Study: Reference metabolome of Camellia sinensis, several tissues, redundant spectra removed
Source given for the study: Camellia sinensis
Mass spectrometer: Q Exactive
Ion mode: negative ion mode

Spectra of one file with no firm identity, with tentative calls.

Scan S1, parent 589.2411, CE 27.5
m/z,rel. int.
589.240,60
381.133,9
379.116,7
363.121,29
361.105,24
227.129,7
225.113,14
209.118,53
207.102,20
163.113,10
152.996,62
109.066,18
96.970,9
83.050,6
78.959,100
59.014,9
Fragments with one fitting formula: 109.066 C7H9O-, 83.050 C5H7O-, 59.014 C2H3O2-. No formula scored well. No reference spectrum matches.

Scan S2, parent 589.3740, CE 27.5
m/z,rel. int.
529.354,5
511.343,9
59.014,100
Best ion formula, uncertain: C34H53O8-.
Annotated peaks: 529.354: C32H49O6- | 511.343: C32H47O5- | 59.014: C2H3O2-

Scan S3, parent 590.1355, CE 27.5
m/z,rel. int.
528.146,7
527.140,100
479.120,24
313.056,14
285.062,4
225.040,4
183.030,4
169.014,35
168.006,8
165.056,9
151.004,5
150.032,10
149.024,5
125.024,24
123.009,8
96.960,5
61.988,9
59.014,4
Fragments with one fitting formula: 125.024 C6H5O3-. Formula candidates: C27H28NO12S- (score 0.27, explains 94%). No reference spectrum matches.

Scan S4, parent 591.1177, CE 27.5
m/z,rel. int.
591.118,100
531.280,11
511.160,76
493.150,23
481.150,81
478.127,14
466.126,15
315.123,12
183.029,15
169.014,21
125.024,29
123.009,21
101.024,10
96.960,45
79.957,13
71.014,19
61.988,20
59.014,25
Mass differences fit SO3 to 511.160. Fragments with one fitting formula: 125.024 C6H5O3-, 101.024 C4H5O3-, 71.014 C3H3O2-, 59.014 C2H3O2-. No formula scored well. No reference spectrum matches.

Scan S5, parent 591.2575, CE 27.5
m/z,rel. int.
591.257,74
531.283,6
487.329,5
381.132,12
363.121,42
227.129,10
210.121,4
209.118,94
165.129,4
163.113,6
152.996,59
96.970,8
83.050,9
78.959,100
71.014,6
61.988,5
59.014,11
Best ion formula, uncertain: C27H44O12P-.
Annotated peaks: 591.257: C27H44O12P- (precursor) | 381.132: C15H26O9P- | 363.121: C15H24O8P- | 227.129: C12H19O4- | 209.118: C12H17O3- | 165.129: C11H17O- | 163.113: C11H15O- | 152.996: C3H6O5P- | 96.970: H2O4P- | 83.050: C5H7O- | 78.959: O3P- | 71.014: C3H3O2- | 59.014: C2H3O2-

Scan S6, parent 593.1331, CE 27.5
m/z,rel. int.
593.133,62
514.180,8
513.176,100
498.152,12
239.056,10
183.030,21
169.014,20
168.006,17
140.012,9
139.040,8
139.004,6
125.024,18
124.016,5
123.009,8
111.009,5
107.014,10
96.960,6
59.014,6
Mass differences fit SO3 to 513.176. Fragments with one fitting formula: 139.040 C7H7O3-, 125.024 C6H5O3-, 111.009 C5H3O3-, 59.014 C2H3O2-. Formula candidates: C27H29O13S- (score 0.22, explains 93%). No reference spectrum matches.

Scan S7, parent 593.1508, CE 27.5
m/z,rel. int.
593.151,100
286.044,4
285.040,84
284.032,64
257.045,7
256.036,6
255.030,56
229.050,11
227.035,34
[M-H]- of C27H30O15; a weak lead is kaempferol-3-O-rutinoside, CC1OC(OCC2OC(Oc3c(-c4ccc(O)cc4)oc4cc(O)cc(O)c4c3=O)C(O)C(O)C2O)C(O)C(O)C1O or something close to it. Class: Flavonoids.
Chance of each structure for C27H30O15 [M-H]-: kaempferol-3-O-rutinoside, CC1OC(OCC2OC(Oc3c(-c4ccc(O)cc4)oc4cc(O)cc(O)c4c3=O)C(O)C(O)C2O)C(O)C(O)C1O: 0.67 | Kaempferol-3-O-glucoside-3''-rhamnoside, CC1OC(OC2C(O)C(CO)OC(Oc3c(-c4ccc(O)cc4)oc4cc(O)cc(O)c4c3=O)C2O)C(O)C(O)C1O: 0.03 | Kaempferol-7-O-neohesperidoside, CC1OC(OC2C(Oc3c(-c4ccc(O)cc4)oc4cc(O)cc(O)c4c3=O)OC(CO)C(O)C2O)C(O)C(O)C1O: 0.03 | other: 0.27
Annotated peaks: 593.151: C27H29O15- (precursor) | 285.040: C15H9O6- | 284.032: C15H8O6-• | 257.045: C14H9O5- | 229.050: C13H9O4- | 227.035: C13H7O4-

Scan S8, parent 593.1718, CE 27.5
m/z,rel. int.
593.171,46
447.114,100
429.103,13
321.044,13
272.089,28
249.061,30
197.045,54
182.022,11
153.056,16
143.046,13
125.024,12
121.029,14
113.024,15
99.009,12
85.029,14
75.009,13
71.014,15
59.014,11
C24H33O17-; most likely C24H34O17 as [M-H]-. No structure assigned.
Annotated peaks: 593.171: C24H33O17- (precursor) | 447.114: C18H23O13- | 429.103: C18H21O12- | 249.061: C9H13O8- | 197.045: C9H9O5- | 182.022: C8H6O5-• | 153.056: C8H9O3- | 125.024: C6H5O3- | 121.029: C7H5O2- | 113.024: C5H5O3- | 99.009: C4H3O3- | 85.029: C4H5O2- | 75.009: C2H3O3- | 71.014: C3H3O2- | 59.014: C2H3O2-

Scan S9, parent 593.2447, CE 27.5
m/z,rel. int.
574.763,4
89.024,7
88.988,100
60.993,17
Formula candidates: C26H41O15- (score 0.87, explains 77%); C39H33N2O4- (score 0.09, explains 80%). Under C26H41O15-: assigned ions: 89.024 C3H5O3-, 88.988 C2HO4-, 60.993 CHO3-. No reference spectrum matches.

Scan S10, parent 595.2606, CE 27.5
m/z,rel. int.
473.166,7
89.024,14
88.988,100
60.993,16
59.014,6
Fragments with one fitting formula: 89.024 C3H5O3-, 59.014 C2H3O2-. No formula scored well. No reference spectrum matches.

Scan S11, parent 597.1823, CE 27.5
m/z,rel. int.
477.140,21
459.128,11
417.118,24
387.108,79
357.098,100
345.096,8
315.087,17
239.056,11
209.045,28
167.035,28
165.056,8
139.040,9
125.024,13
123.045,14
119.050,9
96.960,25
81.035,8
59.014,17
[M-H]- of C27H34O15; best candidate, uncertain: Phloretin + C-Hex, C-Hex, O=C(CCc1ccc(O)cc1)c1c(O)c(C2OC(CO)C(O)C(O)C2O)c(O)c(C2OC(CO)C(O)C(O)C2O)c1O.
Chance of each structure for C27H34O15 [M-H]-: Phloretin + C-Hex, C-Hex, O=C(CCc1ccc(O)cc1)c1c(O)c(C2OC(CO)C(O)C(O)C2O)c(O)c(C2OC(CO)C(O)C(O)C2O)c1O: 0.53 | other: 0.47
Annotated peaks: 477.140: C23H25O11- | 387.108: C20H19O8- | 357.098: C19H17O7- | 315.087: C17H15O6- | 239.056: C11H11O6- | 209.045: C10H9O5- | 167.035: C8H7O4- | 165.056: C9H9O3- | 139.040: C7H7O3- | 125.024: C6H5O3- | 123.045: C7H7O2- | 119.050: C8H7O- | 81.035: C5H5O- | 59.014: C2H3O2-

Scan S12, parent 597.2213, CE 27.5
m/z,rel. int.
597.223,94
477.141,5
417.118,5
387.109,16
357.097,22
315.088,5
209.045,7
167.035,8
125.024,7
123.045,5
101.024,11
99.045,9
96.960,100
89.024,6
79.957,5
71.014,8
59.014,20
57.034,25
Fragments with one fitting formula: 125.024 C6H5O3-, 123.045 C7H7O2-, 101.024 C4H5O3-, 99.045 C5H7O2-, 89.024 C3H5O3-, 71.014 C3H3O2-, 59.014 C2H3O2-, 57.034 C3H5O-. No formula scored well. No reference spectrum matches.

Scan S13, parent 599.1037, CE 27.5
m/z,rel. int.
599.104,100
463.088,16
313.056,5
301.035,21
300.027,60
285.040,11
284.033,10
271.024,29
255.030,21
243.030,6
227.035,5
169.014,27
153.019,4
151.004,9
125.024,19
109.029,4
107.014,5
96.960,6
[M-H]- of C28H24O15; a weak lead is O=C(OC1C(Oc2c(-c3ccc(O)c(O)c3)oc3cc(O)cc(O)c3c2=O)OC(CO)C(O)C1O)c1ccc(O)c(O)c1 or something close to it. Class: Flavonoids.
Annotated peaks: 599.104: C28H23O15- (precursor) | 463.088: C21H19O12- | 300.027: C15H8O7-• | 285.040: C15H9O6- | 284.033: C15H8O6-• | 243.030: C13H7O5- | 227.035: C13H7O4- | 169.014: C7H5O5- | 153.019: C7H5O4- | 125.024: C6H5O3- | 109.029: C6H5O2-

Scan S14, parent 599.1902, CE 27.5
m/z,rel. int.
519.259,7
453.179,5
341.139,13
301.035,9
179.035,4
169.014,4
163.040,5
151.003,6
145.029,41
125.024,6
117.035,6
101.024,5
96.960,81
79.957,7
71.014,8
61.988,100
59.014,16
Fragments with one fitting formula: 125.024 C6H5O3-, 101.024 C4H5O3-, 71.014 C3H3O2-, 59.014 C2H3O2-. No formula scored well. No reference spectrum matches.

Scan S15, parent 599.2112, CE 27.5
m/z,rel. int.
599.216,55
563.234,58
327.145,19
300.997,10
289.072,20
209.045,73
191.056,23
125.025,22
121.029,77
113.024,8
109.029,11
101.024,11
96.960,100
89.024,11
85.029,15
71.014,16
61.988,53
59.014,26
Mass differences fit HCl to 563.234. Fragments with one fitting formula: 125.025 C6H5O3-, 113.024 C5H5O3-, 101.024 C4H5O3-, 89.024 C3H5O3-, 85.029 C4H5O2-, 71.014 C3H3O2-, 59.014 C2H3O2-. No formula scored well. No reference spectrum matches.

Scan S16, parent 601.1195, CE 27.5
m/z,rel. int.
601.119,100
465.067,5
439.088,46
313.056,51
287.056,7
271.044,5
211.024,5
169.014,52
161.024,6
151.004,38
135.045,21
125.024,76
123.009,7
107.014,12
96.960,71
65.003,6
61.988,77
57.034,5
Composition C28H25O15-; not identified further.
Annotated peaks: 601.119: C28H25O15- (precursor) | 465.067: C20H17O13- | 439.088: C19H19O12- | 313.056: C13H13O9- | 287.056: C15H11O6- | 211.024: C9H7O6- | 169.014: C7H5O5- | 161.024: C9H5O3- | 135.045: C8H7O2- | 125.024: C6H5O3- | 65.003: C4HO- | 57.034: C3H5O-

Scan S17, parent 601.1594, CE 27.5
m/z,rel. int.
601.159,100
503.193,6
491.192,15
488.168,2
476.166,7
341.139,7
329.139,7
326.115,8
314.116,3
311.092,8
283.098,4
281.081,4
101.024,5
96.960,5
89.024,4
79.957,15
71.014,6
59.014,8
Best ion formula, uncertain: C26H33O14S-.
Annotated peaks: 601.159: C26H33O14S- (precursor) | 503.193: C26H31O10- | 491.192: C25H31O10- | 488.168: C25H28O10-• | 341.139: C20H21O5- | 329.139: C19H21O5- | 326.115: C23H18S-• | 314.116: C18H18O5-• | 311.092: C18H15O5- | 283.098: C17H15O4- | 281.081: C17H13O4- | 101.024: C4H5O3- | 96.960: HO4S- | 89.024: C3H5O3- | 71.014: C3H3O2- | 59.014: C2H3O2-

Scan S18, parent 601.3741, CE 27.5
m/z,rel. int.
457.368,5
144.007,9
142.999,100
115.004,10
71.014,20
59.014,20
Formula candidates: C35H53O8- (score 0.86, explains 96%). Top candidate: [M-H]- of C35H54O8. Under C35H53O8-: peaks explained: 457.368 C30H49O3-, 142.999 C5H3O5-, 115.004 C4H3O4-, 71.014 C3H3O2-, 59.014 C2H3O2-. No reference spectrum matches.

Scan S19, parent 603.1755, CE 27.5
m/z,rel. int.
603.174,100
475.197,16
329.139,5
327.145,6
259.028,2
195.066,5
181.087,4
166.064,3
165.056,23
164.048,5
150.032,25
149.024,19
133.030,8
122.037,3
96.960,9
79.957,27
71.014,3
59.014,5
Best ion formula, uncertain: C26H35O14S-.
Annotated peaks: 603.174: C26H35O14S- (precursor) | 475.197: C25H31O9- | 329.139: C19H21O5- | 327.145: C16H23O7- | 259.028: C10H11O6S- | 195.066: C10H11O4- | 181.087: C10H13O3- | 166.064: C9H10O3-• | 165.056: C9H9O3- | 164.048: C9H8O3-• | 150.032: C8H6O3-• | 149.024: C8H5O3- | 133.030: C8H5O2- | 122.037: C7H6O2-• | 96.960: HO4S- | 71.014: C3H3O2- | 59.014: C2H3O2-

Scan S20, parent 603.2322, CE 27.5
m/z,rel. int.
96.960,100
Formula candidates: C24H43O15S- (score 0.16, explains 94%). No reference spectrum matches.

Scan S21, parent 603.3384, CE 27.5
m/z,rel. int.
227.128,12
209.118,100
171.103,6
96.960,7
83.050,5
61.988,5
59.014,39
Fragments with one fitting formula: 171.103 C9H15O3-, 59.014 C2H3O2-. No formula scored well. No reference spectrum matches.

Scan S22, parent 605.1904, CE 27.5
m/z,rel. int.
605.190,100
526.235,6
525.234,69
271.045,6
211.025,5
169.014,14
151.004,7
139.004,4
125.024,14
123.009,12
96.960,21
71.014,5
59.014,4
Mass differences fit SO3 to 525.234. Fragments with one fitting formula: 125.024 C6H5O3-, 71.014 C3H3O2-, 59.014 C2H3O2-. No formula scored well. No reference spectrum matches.

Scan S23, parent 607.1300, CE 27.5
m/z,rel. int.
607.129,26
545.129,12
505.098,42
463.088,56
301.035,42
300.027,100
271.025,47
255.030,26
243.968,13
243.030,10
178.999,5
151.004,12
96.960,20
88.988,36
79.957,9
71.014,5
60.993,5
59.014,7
[M-H]- of C27H28O16; a weak lead is CC(O)(CC(=O)O)CC(=O)OCC1OC(Oc2c(-c3ccc(O)c(O)c3)oc3cc(O)cc(O)c3c2=O)C(O)C(O)C1O or something close to it. Class: Flavonoids.
Chance of each structure for C27H28O16 [M-H]-: CC(O)(CC(=O)O)CC(=O)OCC1OC(Oc2c(-c3ccc(O)c(O)c3)oc3cc(O)cc(O)c3c2=O)C(O)C(O)C1O: 0.29 | other: 0.71
Annotated peaks: 607.129: C27H27O16- (precursor) | 545.129: C26H25O13- | 505.098: C23H21O13- | 463.088: C21H19O12- | 300.027: C15H8O7-• | 243.030: C13H7O5- | 88.988: C2HO4- | 71.014: C3H3O2- | 60.993: CHO3- | 59.014: C2H3O2-

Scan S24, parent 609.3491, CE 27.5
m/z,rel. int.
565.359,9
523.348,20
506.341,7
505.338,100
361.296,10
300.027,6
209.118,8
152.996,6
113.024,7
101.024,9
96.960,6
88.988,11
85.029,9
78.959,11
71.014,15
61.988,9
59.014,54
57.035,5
C29H53O13-; most likely C29H54O13 as [M-H]-. No structure assigned.
Annotated peaks: 565.359: C28H53O11- | 523.348: C26H51O10- | 505.338: C26H49O9- | 361.296: C20H41O5- | 209.118: C12H17O3- | 113.024: C5H5O3- | 101.024: C4H5O3- | 88.988: C2HO4- | 85.029: C4H5O2- | 71.014: C3H3O2- | 59.014: C2H3O2- | 57.035: C3H5O-

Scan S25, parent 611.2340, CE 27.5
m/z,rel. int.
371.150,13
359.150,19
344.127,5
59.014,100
[M+CH3COO]- of C27H36O12; a weak lead is COc1cc(C2Oc3c(OC)cc(CCCOC4OC(CO)C(O)C(O)C4O)cc3C2CO)cc(OC)c1O or something close to it.
Annotated peaks: 371.150: C21H23O6- | 359.150: C20H23O6- | 59.014: C2H3O2-
